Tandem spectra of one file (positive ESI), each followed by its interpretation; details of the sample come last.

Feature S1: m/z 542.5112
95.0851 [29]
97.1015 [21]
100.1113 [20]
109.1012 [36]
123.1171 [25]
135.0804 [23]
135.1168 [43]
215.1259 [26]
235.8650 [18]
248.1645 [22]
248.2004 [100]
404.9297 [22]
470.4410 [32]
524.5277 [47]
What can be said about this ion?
Ion formula probably C33H68NO4+. A better scan would help confirm this. (p = 0.64). RT = 64.4 min

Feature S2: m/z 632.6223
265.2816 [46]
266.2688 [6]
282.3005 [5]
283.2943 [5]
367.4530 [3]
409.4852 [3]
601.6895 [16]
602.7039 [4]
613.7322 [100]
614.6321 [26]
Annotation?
Ion formula probably C42H80NO2+. What was isolated is the M+2 isotope of that ion. RT = 63.8 min

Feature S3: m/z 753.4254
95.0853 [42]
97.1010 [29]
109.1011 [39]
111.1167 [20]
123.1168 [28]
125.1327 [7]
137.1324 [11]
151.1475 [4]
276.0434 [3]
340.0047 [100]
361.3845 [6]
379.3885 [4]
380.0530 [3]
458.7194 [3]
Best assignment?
Fragments with one fitting formula: 123.1168 C9H15+, 111.1167 C8H15+, 109.1011 C8H13+, 97.1010 C7H13+, 95.0853 C7H11+. RT = 64.2 min

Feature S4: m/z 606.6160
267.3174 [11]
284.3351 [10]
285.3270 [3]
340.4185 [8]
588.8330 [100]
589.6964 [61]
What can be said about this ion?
Composition C40H80NO2+; not identified further. A better scan would help confirm this. Much of the strong signal is not assigned to this ion. RT = 64.1 min

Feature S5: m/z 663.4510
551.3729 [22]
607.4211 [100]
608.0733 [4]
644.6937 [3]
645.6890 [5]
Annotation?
Composition C42H64O4P+; not identified further. A better scan would help confirm this. Much of the strong signal is not assigned to this ion. RT = 64.0 min

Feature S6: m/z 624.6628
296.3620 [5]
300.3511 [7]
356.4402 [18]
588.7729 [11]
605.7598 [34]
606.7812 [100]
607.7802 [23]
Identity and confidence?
Reads as inorganic or metal-containing ion. (p = 0.80). RT = 64.2 min

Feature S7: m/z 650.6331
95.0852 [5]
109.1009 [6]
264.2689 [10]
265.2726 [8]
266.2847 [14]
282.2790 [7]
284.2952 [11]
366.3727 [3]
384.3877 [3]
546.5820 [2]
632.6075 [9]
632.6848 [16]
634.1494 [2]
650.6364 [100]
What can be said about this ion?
Ion formula probably C42H82NO3+. What was isolated is the M+2 isotope of that ion. (p = 0.79). RT = 63.9 min

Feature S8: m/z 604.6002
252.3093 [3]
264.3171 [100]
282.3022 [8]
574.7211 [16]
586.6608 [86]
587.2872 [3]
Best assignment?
Composition C40H78NO2+; not identified further. A better scan would help confirm this. Much of the strong signal is not assigned to this ion. RT = 63.8 min

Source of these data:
Sample origin: Homo sapiens
Instrument: LTQ Orbitrap Velos
Treatment: MERS-CoV delta35 mutant infection
Time: 18 hours
Method: lipidomics, positive mode
Material: Calu-3 2B4 cells
Title: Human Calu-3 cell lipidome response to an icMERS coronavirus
